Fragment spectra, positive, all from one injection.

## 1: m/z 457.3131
- m/z=57.0705, I=1 "C4H9+"
- m/z=125.0233, I=5 "C6H5O3+"
- m/z=147.0809, I=1
- m/z=153.0910, I=4 "C9H13O2+"
- m/z=167.1431, I=4 "C11H19O+"
- m/z=181.0861, I=25 "C10H13O3+"
- m/z=203.1429, I=2 "C14H19O+"
- m/z=209.1534, I=2 "C13H21O2+"
- m/z=217.1048, I=1 "C8H18NaO5+"
- m/z=237.1482, I=1 "C14H21O3+"
- m/z=247.0983, I=1
- m/z=247.1330, I=7
- m/z=289.1262, I=2 "C11H22NaO7+"
- m/z=383.2199, I=2
- m/z=401.2329, I=7
- m/z=439.2480, I=5
- m/z=440.2519, I=1
- m/z=457.3118, I=100 "C23H46NaO7+ precursor"
Tentatively CCCCCCCCCCCCOCCOCCOCCOCCOCC(=O)OC or a related isomer (C23H46O7, [M+Na]+). Class: Carboxylic acids and derivatives. This ion alone may not settle the call. (p = 0.55). RT = 1214 s

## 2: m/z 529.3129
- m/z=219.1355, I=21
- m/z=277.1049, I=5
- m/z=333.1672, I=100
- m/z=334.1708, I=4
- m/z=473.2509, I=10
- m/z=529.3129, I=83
Losses from the precursor: C4H8 to 473.2509. Tentative formulas, best first: C29H46NaO7+ (92% of fragment height). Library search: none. RT = 1234 s

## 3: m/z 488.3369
- m/z=57.0696, I=12 "C4H9+"
- m/z=98.0962, I=17 "C6H12N+"
- m/z=188.0835, I=77 "C12H12O2+•"
- m/z=215.0453, I=4
- m/z=229.1230, I=6 "C15H17O2+"
- m/z=341.2492, I=3
- m/z=343.2305, I=4
- m/z=351.2335, I=7
- m/z=369.2422, I=100 "C24H33O3+"
- m/z=453.3094, I=4
Ion formula probably C29H46NO5+. (p = 0.81). RT = 1237 s.
Chance of each structure: CC(C)C(N)C(O)OC1CCC2(C)C(CCC3C2CCC2(C)C(c4ccc(=O)oc4)CCC32O)C1 as [M+H]+: 0.10 | COC(=O)C1(C)CCCC2(C)C1CCC13c4c(OC)ccc(OC)c4C(CC21)C(C(C)C)C3O as [M+NH4]+: 0.04 | something else: 0.86

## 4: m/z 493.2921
- m/z=175.0757, I=1
- m/z=233.1558, I=1
- m/z=234.0883, I=1
- m/z=234.1592, I=1
- m/z=351.1574, I=1
- m/z=379.1878, I=4 "C22H28NaO4+"
- m/z=394.2115, I=24 "C23H31NaO4+•"
- m/z=395.2154, I=1
- m/z=409.2340, I=1
- m/z=425.3073, I=1
- m/z=437.2269, I=1
- m/z=447.2860, I=2 "C28H40NaO3+ (CH2O2 lost)"
- m/z=449.3028, I=11 "C28H42NaO3+ (CO2 lost)"
- m/z=465.3004, I=2
- m/z=475.2819, I=2 "C29H40NaO4+ (H2O lost)"
- m/z=493.2922, I=100 "C29H42NaO5+ precursor"
Ion formula probably C29H42NaO5+. (p = 0.61). RT = 1263 s.
Chance of each structure for C29H42O5 [M+Na]+: Camphoratin G, C=C(CCC(C)C1CCC2C3=C(C(=O)CC21C)C1(C)CCC(=O)C(C)C1CC3O)C(C)C(=O)O: 0.13 | Zhankuic acid b, C=C(CCC(C)C1CCC2C3=C(C(=O)CC21C)C1(C)CCC(O)C(C)C1CC3=O)C(C)C(=O)O: 0.05 | something else: 0.82

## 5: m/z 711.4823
- m/z=61.9868, I=4
- m/z=102.8540, I=4
- m/z=167.1927, I=3
- m/z=169.0129, I=3
- m/z=186.2228, I=4
- m/z=196.9334, I=3
- m/z=233.1534, I=30 "C15H21O2+"
- m/z=236.0359, I=3
- m/z=254.1272, I=4
- m/z=261.1140, I=7
- m/z=271.1697, I=5 "C18H23O2+"
- m/z=305.1064, I=6
- m/z=310.0812, I=4
- m/z=315.1618, I=10
- m/z=318.2019, I=3
- m/z=416.9218, I=3
- m/z=423.3262, I=100 "C29H43O2+"
- m/z=541.1248, I=4
Ion C43H67O8+, likely [M+H]+ of C43H66O8; structure open. This ion alone may not settle the call. (p = 0.75). RT = 1320 s

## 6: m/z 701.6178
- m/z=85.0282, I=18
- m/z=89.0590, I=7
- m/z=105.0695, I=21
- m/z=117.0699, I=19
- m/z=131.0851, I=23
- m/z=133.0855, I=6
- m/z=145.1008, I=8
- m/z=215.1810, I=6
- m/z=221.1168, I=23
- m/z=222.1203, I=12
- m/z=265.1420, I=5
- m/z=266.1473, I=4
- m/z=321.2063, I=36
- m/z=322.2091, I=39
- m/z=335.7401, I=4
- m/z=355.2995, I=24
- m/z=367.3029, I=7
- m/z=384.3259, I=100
By mass alone: 145.1008 C11H13+, 133.0855 C6H13O3+, 131.0851 C10H11+, 117.0699 C9H9+, 105.0695 C8H9+, 85.0282 C4H5O2+. No confident formula. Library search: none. RT = 1323 s

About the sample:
Instrument: Q Exactive
Run details: run type: blank
Title: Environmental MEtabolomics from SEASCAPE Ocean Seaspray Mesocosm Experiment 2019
